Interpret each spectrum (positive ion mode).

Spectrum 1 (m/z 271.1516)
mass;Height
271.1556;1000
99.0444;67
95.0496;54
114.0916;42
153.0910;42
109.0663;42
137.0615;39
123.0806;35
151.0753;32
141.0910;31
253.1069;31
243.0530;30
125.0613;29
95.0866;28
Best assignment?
Likely inorganic or metal-containing ion. This scan alone may not settle the call. Confidence 0.78. RT 1.3 min.

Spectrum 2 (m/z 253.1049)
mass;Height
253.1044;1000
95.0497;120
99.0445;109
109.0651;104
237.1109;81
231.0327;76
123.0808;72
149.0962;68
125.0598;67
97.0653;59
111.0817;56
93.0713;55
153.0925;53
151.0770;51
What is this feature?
Ion formula probably C11H18NaO5+. RT 1.3 min.

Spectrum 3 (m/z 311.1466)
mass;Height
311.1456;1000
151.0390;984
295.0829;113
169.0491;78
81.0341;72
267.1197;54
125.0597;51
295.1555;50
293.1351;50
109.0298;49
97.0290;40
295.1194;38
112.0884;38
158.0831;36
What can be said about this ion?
Small ions: 125.0597 C7H9O2+, 81.0341 C5H5O+. Candidate ion formulas, none certain: C14H24NaO6+ (60% of fragment height). RT 1.3 min.

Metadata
Source given for the study: drinking fountain
MS platform: Q Exactive
Preparation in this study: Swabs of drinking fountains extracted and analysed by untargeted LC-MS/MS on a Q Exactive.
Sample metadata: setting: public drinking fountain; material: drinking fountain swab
Study: Wide MS Course Human Habitat Group 5
